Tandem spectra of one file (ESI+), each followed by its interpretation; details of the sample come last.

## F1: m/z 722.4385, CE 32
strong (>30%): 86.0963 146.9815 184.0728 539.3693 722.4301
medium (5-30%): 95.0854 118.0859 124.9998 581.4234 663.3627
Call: Precursor loses C3H9N to 663.3627. Fragments with one fitting formula: 118.0859 C5H12NO2+, 95.0854 C7H11+, 86.0963 C5H12N+. It comes off at 401 s.

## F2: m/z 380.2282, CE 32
strong (>30%): 69.0698 95.0853 97.0647 99.0438 101.0595 109.1011 111.0801 113.0593 123.0798 380.2229
Call: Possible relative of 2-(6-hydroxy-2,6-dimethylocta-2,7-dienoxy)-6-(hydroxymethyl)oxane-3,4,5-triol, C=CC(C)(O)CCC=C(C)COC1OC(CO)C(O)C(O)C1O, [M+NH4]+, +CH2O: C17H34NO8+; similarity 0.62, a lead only. Candidate ion formulas, none certain: C17H34NO8+ 0.75. Top candidate: [M+NH4]+ of C17H30O8. If C17H34NO8+: fragments: 113.0593 C6H9O2+, 111.0801 C7H11O+, 109.1011 C8H13+, 101.0595 C5H9O2+, 99.0438 C5H7O2+, 97.0647 C6H9O+, 95.0853 C7H11+, 69.0698 C5H9+. It comes off at 185 s.

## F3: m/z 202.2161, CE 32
strong (>30%): 142.1588 [C9H20N+ loss of C3H8O] 167.1063 202.2160 [C12H28NO+ (precursor)]
medium (5-30%): 100.1119 [C6H14N+ loss of C6H14O] 107.0854 121.1009 125.0958 139.1115 149.0959 185.1167
Call: C12H28NO+; most likely C12H27NO as [M+H]+. No structure assigned. It comes off at 97 s.

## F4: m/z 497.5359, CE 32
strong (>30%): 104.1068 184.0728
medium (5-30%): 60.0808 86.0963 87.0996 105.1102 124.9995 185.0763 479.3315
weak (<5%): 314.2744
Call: Fragments with one fitting formula: 104.1068 C5H14NO+, 86.0963 C5H12N+, 60.0808 C3H10N+. Commonly read as 104.1068 (choline), though other structures fit. The spectrum may be mixed. It comes off at 316 s.

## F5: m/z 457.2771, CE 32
strong (>30%): 457.2774 [C22H42NaO8+ (precursor)]
weak (<5%): 69.0698 [C5H9+] 95.0853 [C7H11+] 97.0648 [C6H9O+] 99.0439 [C5H7O2+] 109.1013 [C8H13+] 113.0595 [C6H9O2+] 121.1010 123.0802 123.1169
Call: [M+Na]+ of C22H42O8; probably Bis[2-(2-butoxyethoxy)ethyl] hexandioate, CCCCOCCOCCOC(=O)CCCCC(=O)OCCOCCOCCCC or a near isomer. This ion alone may not settle the call. It comes off at 203 s.

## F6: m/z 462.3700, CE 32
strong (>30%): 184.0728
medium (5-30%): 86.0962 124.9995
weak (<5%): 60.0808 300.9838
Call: Candidate ion formulas, none certain: C25H53NO4P+ 0.77. If C25H53NO4P+: assigned ions: 184.0728 C5H15NO4P+, 124.9995 C2H6O4P+, 86.0962 C5H12N+. It comes off at 367 s.

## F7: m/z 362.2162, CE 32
strong (>30%): 57.0700 67.0541 69.0699 81.0697 95.0854 99.0440 105.0696 107.0849 109.1009 121.1012
Call: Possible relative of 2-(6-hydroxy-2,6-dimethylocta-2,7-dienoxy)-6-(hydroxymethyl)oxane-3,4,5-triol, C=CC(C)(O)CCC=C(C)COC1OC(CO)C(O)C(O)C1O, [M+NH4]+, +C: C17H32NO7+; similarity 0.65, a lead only. Fragments with one fitting formula: 109.1009 C8H13+, 107.0849 C8H11+, 105.0696 C8H9+, 95.0854 C7H11+, 81.0697 C6H9+, 69.0699 C5H9+, 67.0541 C5H7+, 57.0700 C4H9+. It comes off at 9 s.

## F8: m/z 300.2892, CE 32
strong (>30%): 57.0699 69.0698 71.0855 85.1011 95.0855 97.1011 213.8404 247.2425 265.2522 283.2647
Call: Precursor loses H2O + NH3 to 265.2522. Fragments with one fitting formula: 97.1011 C7H13+, 95.0855 C7H11+, 85.1011 C6H13+, 71.0855 C5H11+, 69.0698 C5H9+, 57.0699 C4H9+. It comes off at 18 s.

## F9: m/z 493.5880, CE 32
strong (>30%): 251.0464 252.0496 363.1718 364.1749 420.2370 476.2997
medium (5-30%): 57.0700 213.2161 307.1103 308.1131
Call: Fragments with one fitting formula: 57.0700 C4H9+. The spectrum may be mixed. It comes off at 317 s.

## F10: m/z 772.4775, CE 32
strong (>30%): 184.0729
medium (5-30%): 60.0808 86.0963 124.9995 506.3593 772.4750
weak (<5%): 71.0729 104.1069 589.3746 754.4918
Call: Fragments with one fitting formula: 86.0963 C5H12N+, 60.0808 C3H10N+. It comes off at 369 s.

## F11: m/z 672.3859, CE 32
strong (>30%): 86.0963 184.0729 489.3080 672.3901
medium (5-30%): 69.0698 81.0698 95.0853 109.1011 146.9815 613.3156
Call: Fragments with one fitting formula: 109.1011 C8H13+, 95.0853 C7H11+, 86.0963 C5H12N+, 81.0698 C6H9+, 69.0698 C5H9+. It comes off at 389 s.

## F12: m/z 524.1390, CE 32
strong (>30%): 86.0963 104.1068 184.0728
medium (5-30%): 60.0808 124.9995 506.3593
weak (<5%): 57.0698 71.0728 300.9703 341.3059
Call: Candidate ion formulas, none certain: C15H32N3O13P2+ 0.12. Fragments with one fitting formula: 104.1068 C5H14NO+, 86.0963 C5H12N+, 60.0808 C3H10N+. Commonly read as 104.1068 (choline), though other structures fit. The spectrum may be mixed. It comes off at 377 s.

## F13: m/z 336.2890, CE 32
strong (>30%): 67.0542 [C5H7+] 81.0697 [C6H9+] 93.0697 [C7H9+] 95.0853 [C7H11+] 109.1008 [C8H13+] 121.1006 287.2359 [C20H31O+ loss of CH7NO] 318.2495 319.2603 336.2894 [C21H38NO2+ (precursor)]
Call: A weak lead: FA 20:4 methyl ester, C21H34O2, [M+NH4]+. It comes off at 5 s.

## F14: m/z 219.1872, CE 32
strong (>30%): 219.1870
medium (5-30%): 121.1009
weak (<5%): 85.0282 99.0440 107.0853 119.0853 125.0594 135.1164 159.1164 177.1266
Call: Fragments with one fitting formula: 119.0853 C9H11+, 107.0853 C8H11+. The spectrum may be mixed. It comes off at 140 s.

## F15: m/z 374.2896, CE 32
strong (>30%): 69.0698 [C5H9+] 81.0698 [C6H9+] 83.0853 [C6H11+] 95.0853 [C7H11+] 97.0647 [C6H9O+] 99.0439 [C5H7O2+] 109.1010 [C8H13+] 123.0800 123.1165 255.2310 [C16H31O2+ loss of C4H9NO3]
Call: C20H40NO5+; most likely C20H36O5 as [M+NH4]+. No structure assigned. It comes off at 240 s.

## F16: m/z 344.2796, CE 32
strong (>30%): 81.0698 [C6H9+] 95.0853 [C7H11+] 97.1011 [C7H13+] 107.0853 [C8H11+] 109.1010 [C8H13+] 123.0802 125.0960 [C8H13O+] 203.1272 [C10H19O4+ loss of C9H19N] 277.2163 [C18H29O2+ loss of CH9NO2] 309.2414 [C19H33O3+ loss of H2O + NH3]
Call: C19H38NO4+; most likely C19H34O4 as [M+NH4]+. No structure assigned. The spectrum may be mixed. It comes off at 226 s.

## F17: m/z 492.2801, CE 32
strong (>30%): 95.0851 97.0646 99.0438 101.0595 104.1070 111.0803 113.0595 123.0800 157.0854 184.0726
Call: Candidate ion formulas, none certain: C27H42NO5S+ 0.10. Fragments with one fitting formula: 104.1070 C5H14NO+, 95.0851 C7H11+. Commonly read as 104.1070 (choline), though other structures fit. It comes off at 217 s.

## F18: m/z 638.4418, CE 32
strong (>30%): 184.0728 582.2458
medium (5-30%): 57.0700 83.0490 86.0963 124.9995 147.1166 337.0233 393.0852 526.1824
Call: Fragments with one fitting formula: 147.1166 C11H15+, 86.0963 C5H12N+, 57.0700 C4H9+. The spectrum may be mixed. It comes off at 342 s.

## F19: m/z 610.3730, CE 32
strong (>30%): 184.0729 [C5H15NO4P+] 610.3707 [C29H57NO10P+ (precursor)]
medium (5-30%): 81.0698 [C6H9+] 86.0963 [C5H12N+] 95.0854 [C7H11+] 109.1009 [C8H13+] 124.9996 [C2H6O4P+] 313.2735 [C19H37O3+] 337.2732 [C21H37O3+] 575.5084
Call: C29H57NO10P+; most likely C29H56NO10P as [M+H]+. No structure assigned. Class: Glycerophospholipids. A better scan would help confirm this. It comes off at 340 s.

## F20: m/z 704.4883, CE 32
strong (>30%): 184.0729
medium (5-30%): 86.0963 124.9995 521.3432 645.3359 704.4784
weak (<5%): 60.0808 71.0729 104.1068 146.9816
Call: Candidate ion formulas, none certain: C37H71NO9P+ 0.32. Fragments with one fitting formula: 86.0963 C5H12N+. The spectrum may be mixed. It comes off at 345 s.

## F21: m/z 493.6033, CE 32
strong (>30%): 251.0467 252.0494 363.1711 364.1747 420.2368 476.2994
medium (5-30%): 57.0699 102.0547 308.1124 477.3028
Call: Fragments with one fitting formula: 102.0547 C4H8NO2+, 57.0699 C4H9+. It comes off at 315 s.

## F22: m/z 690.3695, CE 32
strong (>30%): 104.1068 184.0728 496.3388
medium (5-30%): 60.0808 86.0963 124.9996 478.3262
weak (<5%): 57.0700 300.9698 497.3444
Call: Candidate ion formulas, none certain: C33H56NO14+ 0.32. Fragments with one fitting formula: 104.1068 C5H14NO+, 86.0963 C5H12N+, 60.0808 C3H10N+. Commonly read as 104.1068 (choline), though other structures fit. It comes off at 314 s.

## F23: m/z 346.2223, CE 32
strong (>30%): 69.0698 [C5H9+] 95.0852 [C7H11+] 97.0646 [C6H9O+] 99.0439 [C5H7O2+] 101.0594 [C5H9O2+] 109.1007 [C8H13+] 111.0802 [C7H11O+] 113.0594 [C6H9O2+] 123.0802 329.1587
Call: C17H32NO6+; most likely C17H28O6 as [M+NH4]+. No structure assigned. It comes off at 260 s.

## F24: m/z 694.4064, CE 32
strong (>30%): 86.0963 [C5H12N+] 184.0729 694.3978 [C35H62NNaO9P+ (precursor)]
medium (5-30%): 124.9995 146.9816 [C2H5NaO4P+] 511.3382 635.3328 [C32H53NaO9P+ loss of C3H9N]
weak (<5%): 60.0809 95.0854 644.4273
Call: Tentative composition C35H62NNaO9P+. It comes off at 357 s.

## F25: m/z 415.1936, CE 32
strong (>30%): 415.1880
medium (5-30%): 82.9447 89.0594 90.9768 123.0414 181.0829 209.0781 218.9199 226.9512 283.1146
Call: Fragments with one fitting formula: 89.0594 C4H9O2+. Commonly read as 89.0594 (polyethylene glycol unit), though other structures fit. The spectrum may be mixed. It comes off at 84 s.

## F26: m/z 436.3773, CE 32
strong (>30%): 74.0964 95.0853 [C7H11+] 97.0647 [C6H9O+] 99.0440 [C5H7O2+] 101.0596 [C5H9O2+] 113.0593 [C6H9O2+] 123.0801
medium (5-30%): 76.0756 115.0753 [C6H11O2+] 401.3422 [C27H45O2+ loss of H2O + NH3]
Call: The ion is C27H50NO3+. A better scan would help confirm this. It comes off at 33 s.

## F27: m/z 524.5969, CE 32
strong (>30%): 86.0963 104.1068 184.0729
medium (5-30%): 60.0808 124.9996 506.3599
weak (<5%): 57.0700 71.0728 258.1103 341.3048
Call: Fragments with one fitting formula: 104.1068 C5H14NO+, 86.0963 C5H12N+, 60.0808 C3H10N+. Commonly read as 104.1068 (choline), though other structures fit. The spectrum may be mixed. It comes off at 380 s.

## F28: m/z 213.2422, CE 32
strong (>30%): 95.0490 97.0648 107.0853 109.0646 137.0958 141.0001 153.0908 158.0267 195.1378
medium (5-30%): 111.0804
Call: No confident match or formula. The spectrum may be mixed. It comes off at 316 s.

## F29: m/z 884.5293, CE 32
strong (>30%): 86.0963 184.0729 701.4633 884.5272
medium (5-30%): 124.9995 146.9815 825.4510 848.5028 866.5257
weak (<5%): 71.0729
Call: Precursor loses C3H9N to 825.4510. Fragments with one fitting formula: 86.0963 C5H12N+. It comes off at 370 s.

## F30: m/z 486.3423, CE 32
strong (>30%): 95.0854 [C7H11+] 97.0646 [C6H9O+] 99.0438 [C5H7O2+] 107.0854 [C8H11+] 109.1009 [C8H13+] 113.0594 [C6H9O2+] 121.1008 123.0801 123.1167 137.0958 [C9H13O+]
Call: C26H48NO7+; most likely C26H44O7 as [M+NH4]+. No structure assigned. The spectrum may be mixed. It comes off at 200 s.

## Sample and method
Source: Mus musculus
Mass spectrometer: Thermo Q Exactive HF hybrid Orbitrap
Material: liver
Medium: standard chow diet
Title: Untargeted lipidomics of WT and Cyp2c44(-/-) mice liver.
